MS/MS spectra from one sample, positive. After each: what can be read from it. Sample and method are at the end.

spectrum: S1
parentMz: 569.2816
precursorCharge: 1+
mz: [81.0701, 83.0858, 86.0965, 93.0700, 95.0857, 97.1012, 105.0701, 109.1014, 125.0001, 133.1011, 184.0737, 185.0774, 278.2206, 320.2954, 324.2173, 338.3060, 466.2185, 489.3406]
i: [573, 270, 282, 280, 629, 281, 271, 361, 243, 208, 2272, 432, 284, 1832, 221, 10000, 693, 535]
By mass alone: 95.0857 C7H11+, 81.0701 C6H9+. Tentative formulas, best first: C26H41N4O10+ 0.45. Retention 10.2 min.

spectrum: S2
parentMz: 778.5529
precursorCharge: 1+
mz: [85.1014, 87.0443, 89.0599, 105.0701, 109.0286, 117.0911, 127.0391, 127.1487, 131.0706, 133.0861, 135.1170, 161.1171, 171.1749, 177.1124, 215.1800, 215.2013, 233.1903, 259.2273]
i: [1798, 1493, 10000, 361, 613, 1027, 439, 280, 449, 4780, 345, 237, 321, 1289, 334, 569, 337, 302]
[M+NH4]+ of C37H76O15; a weak lead is CCCCCCCCCOCCOCCOCCOCCOCCOCCOCCOCCOCCOCCOCCOCCOCCOCCO or something close to it. (p = 0.51). Retention 10.2 min.
Peak assignments: 85.1014 C6H13+; 87.0443 C4H7O2+; 89.0599 C4H9O2+; 109.0286 C6H5O2+; 117.0911 C6H13O2+; 127.0391 C6H7O3+; 131.0706 C6H11O3+; 133.0861 C6H13O3+; 177.1124 C8H17O4+; 215.2013 C13H27O2+
Structure candidates for C37H76O15 [M+NH4]+, most likely first: CCCCCCCCCOCCOCCOCCOCCOCCOCCOCCOCCOCCOCCOCCOCCOCCOCCO, p=0.38; not listed, p=0.62

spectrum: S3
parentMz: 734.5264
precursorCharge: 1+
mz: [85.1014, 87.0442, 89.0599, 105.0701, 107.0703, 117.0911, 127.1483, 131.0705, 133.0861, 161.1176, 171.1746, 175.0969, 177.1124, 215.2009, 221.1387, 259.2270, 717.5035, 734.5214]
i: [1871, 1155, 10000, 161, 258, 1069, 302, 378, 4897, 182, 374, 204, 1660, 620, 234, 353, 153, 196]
[M+NH4]+ of C35H72O14; a weak lead is CCCCCCCCCOCCOCCOCCOCCOCCOCCOCCOCCOCCOCCOCCOCCOCCO or something close to it. Likely class: Organooxygen compounds. (p = 0.52). Retention 10.3 min.
Peak assignments: 85.1014 C6H13+; 87.0442 C4H7O2+; 89.0599 C4H9O2+; 117.0911 C6H13O2+; 133.0861 C6H13O3+; 177.1124 C8H17O4+; 215.2009 C13H27O2+; 734.5214 precursor
Structure candidates for C35H72O14 [M+NH4]+, most likely first: CCCCCCCCCOCCOCCOCCOCCOCCOCCOCCOCCOCCOCCOCCOCCOCCO, p=0.40; not listed, p=0.60

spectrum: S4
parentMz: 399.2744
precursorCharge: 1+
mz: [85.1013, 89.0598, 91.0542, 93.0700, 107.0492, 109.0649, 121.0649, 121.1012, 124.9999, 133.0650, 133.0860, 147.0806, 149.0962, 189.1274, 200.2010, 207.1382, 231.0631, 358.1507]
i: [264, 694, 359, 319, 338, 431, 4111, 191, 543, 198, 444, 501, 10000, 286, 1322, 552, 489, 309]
By mass alone: 149.0962 C10H13O+, 121.0649 C8H9O+, 89.0598 C4H9O2+. Tentative formulas, best first: C22H39O6+ 0.39. Retention 10.4 min.

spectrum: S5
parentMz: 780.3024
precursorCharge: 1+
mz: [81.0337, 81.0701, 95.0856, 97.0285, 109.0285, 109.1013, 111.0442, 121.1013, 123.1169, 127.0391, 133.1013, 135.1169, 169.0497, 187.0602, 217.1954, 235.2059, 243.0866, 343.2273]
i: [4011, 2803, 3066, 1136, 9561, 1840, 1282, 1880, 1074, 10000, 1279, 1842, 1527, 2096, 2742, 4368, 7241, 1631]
By mass alone: 169.0497 C8H9O4+, 135.1169 C10H15+, 133.1013 C10H13+, 127.0391 C6H7O3+, 123.1169 C9H15+, 121.1013 C9H13+, 111.0442 C6H7O2+, 109.1013 C8H13+, 109.0285 C6H5O2+, 97.0285 C5H5O2+, 95.0856 C7H11+, 81.0701 C6H9+, 81.0337 C5H5O+. Retention 10.4 min.

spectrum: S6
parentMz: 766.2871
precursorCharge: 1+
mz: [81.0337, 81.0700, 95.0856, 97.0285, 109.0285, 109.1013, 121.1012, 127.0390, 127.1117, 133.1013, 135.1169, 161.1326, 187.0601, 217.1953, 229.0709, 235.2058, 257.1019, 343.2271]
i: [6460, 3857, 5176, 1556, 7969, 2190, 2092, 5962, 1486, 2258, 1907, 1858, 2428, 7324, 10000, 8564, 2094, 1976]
By mass alone: 161.1326 C12H17+, 135.1169 C10H15+, 133.1013 C10H13+, 127.1117 C8H15O+, 127.0390 C6H7O3+, 121.1012 C9H13+, 109.1013 C8H13+, 109.0285 C6H5O2+, 97.0285 C5H5O2+, 95.0856 C7H11+, 81.0700 C6H9+, 81.0337 C5H5O+. Retention 10.5 min.

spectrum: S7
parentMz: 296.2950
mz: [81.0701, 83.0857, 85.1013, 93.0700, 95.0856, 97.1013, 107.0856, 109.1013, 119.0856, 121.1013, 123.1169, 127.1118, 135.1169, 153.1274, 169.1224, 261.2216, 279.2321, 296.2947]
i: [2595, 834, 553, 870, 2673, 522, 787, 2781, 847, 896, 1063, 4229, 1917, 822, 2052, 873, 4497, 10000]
By mass alone: 153.1274 C10H17O+, 127.1118 C8H15O+, 123.1169 C9H15+, 109.1013 C8H13+, 97.1013 C7H13+, 95.0856 C7H11+, 93.0700 C7H9+, 85.1013 C6H13+, 83.0857 C6H11+, 81.0701 C6H9+. Retention 10.5 min.

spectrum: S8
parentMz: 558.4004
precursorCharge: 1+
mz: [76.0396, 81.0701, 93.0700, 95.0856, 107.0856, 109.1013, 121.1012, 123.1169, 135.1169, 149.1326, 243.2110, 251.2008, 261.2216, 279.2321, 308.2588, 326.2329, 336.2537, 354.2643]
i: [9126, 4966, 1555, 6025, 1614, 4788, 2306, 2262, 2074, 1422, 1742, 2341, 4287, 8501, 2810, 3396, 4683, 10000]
Tentative composition C30H56NO8+. (p = 0.84). Retention 10.5 min.
Peak assignments: 76.0396 C2H6NO2+; 81.0701 C6H9+; 93.0700 C7H9+; 95.0856 C7H11+; 107.0856 C8H11+; 109.1013 C8H13+; 121.1012 C9H13+; 123.1169 C9H15+; 135.1169 C10H15+; 149.1326 C11H17+; 243.2110 C18H27+; 251.2008 C16H27O2+; 261.2216 C18H29O+; 279.2321 C18H31O2+; 308.2588 C19H34NO2+; 326.2329 C18H32NO4+; 336.2537 C20H34NO3+; 354.2643 C20H36NO4+

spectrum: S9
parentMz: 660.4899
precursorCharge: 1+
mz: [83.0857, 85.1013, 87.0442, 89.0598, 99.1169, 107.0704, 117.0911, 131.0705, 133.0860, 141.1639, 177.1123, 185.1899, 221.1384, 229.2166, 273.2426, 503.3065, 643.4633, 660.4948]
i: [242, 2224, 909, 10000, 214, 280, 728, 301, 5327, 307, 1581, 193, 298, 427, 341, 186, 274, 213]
[M+NH4]+ of C32H66O12; a weak lead is CCCCCCCCCCOCCOCCOCCOCCOCCOCCOCCOCCOCCOCCOCCO or something close to it. Likely class: Organooxygen compounds. (p = 0.59). Retention 10.6 min.
Peak assignments: 85.1013 C6H13+; 87.0442 C4H7O2+; 89.0598 C4H9O2+; 117.0911 C6H13O2+; 133.0860 C6H13O3+; 177.1123 C8H17O4+; 229.2166 C14H29O2+; 660.4948 precursor
Structure candidates for C32H66O12 [M+NH4]+, most likely first: CCCCCCCCCCOCCOCCOCCOCCOCCOCCOCCOCCOCCOCCOCCO, p=0.59; not listed, p=0.41

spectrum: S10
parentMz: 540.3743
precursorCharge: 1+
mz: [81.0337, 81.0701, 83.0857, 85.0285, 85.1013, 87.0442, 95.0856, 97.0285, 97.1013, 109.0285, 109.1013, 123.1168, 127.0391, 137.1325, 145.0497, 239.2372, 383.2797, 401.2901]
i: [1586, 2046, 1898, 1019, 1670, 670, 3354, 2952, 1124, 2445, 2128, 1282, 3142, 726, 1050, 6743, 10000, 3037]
Ion C26H54NO10+, likely [M+NH4]+ of C26H50O10; structure open. (p = 0.98). Retention 10.7 min.
Peak assignments: 81.0337 C5H5O+; 81.0701 C6H9+; 83.0857 C6H11+; 85.0285 C4H5O2+; 85.1013 C6H13+; 87.0442 C4H7O2+; 95.0856 C7H11+; 97.0285 C5H5O2+; 97.1013 C7H13+; 109.0285 C6H5O2+; 109.1013 C8H13+; 123.1168 C9H15+; 127.0391 C6H7O3+; 137.1325 C10H17+; 145.0497 C6H9O4+; 239.2372 C16H31O+

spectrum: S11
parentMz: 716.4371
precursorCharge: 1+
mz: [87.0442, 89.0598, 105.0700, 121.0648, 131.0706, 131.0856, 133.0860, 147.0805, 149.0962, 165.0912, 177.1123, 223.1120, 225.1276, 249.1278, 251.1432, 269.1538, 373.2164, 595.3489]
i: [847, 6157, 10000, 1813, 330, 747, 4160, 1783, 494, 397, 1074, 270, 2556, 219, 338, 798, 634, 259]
Tentative composition C40H62NO10+. (p = 0.57). Retention 10.7 min.
Peak assignments: 87.0442 C4H7O2+; 105.0700 C8H9+; 121.0648 C8H9O+; 131.0856 C10H11+; 147.0805 C10H11O+; 149.0962 C10H13O+; 225.1276 C16H17O+; 269.1538 C18H21O2+; 373.2164 C26H29O2+

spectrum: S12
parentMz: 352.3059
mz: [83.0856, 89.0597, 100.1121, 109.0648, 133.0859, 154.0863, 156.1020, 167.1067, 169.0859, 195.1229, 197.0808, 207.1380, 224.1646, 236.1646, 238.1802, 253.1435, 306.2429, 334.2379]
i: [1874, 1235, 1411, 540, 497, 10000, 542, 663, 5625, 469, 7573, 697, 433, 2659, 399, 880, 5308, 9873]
Ion formula C18H42NO5+; adduct and structure open. A better scan would help confirm this. Retention 10.7 min.

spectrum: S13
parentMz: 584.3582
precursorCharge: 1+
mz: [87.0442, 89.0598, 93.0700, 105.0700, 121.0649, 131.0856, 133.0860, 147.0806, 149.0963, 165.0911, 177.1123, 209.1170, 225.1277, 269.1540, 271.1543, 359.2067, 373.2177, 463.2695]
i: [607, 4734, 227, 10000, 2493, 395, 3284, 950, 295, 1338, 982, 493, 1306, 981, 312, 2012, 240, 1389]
Tentative formulas, best first: C34H50NO7+ 0.88. Under C34H50NO7+: fragments: 463.2695 C26H39O7+, 359.2067 C18H31O7+, 269.1540 C18H21O2+, 225.1277 C16H17O+, 209.1170 C12H17O3+, 165.0911 C10H13O2+, 147.0806 C10H11O+, 121.0649 C8H9O+, 105.0700 C8H9+, 87.0442 C4H7O2+. Retention 10.8 min.

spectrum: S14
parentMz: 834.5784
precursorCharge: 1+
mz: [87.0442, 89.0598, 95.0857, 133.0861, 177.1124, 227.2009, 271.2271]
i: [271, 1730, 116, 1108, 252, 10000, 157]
Likely CCCCCCCCCCCC(=O)OCCOCCOCCOCCOCCOCCOCCOCCOCCOCCOCCOCCOCCOCCO or a close isomer (C40H80O16, [M+NH4]+). Likely class: Fatty Acyls. (p = 0.75). Retention 10.8 min.
Peak assignments: 89.0598 C4H9O2+; 133.0861 C6H13O3+; 227.2009 C14H27O2+
Structure candidates for C40H80O16 [M+NH4]+, most likely first: CCCCCCCCCCCC(=O)OCCOCCOCCOCCOCCOCCOCCOCCOCCOCCOCCOCCOCCOCCO, p=0.75; not listed, p=0.25

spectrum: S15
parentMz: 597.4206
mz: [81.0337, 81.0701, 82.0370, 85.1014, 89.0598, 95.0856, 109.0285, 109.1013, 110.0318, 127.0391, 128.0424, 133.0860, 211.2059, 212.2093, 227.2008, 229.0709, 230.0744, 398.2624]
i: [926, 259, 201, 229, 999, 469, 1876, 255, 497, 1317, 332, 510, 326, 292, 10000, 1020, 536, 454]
Tentative composition C30H61O11+. This ion alone may not settle the call. (p = 0.76). Retention 10.9 min.
Peak assignments: 81.0337 C5H5O+; 89.0598 C4H9O2+; 95.0856 C7H11+; 109.0285 C6H5O2+; 127.0391 C6H7O3+; 133.0860 C6H13O3+; 227.2008 C14H27O2+; 229.0709 C10H13O6+

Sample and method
Source given for the study: environmental samples
Mass spectrometer: Q Exactive
Preparation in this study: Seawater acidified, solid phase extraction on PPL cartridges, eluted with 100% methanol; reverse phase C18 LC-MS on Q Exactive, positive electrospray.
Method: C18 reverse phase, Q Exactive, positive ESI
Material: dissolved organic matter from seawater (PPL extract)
Extract: solid phase extraction (PPL), methanol
Project: Lab ETNP 2017 and 2018
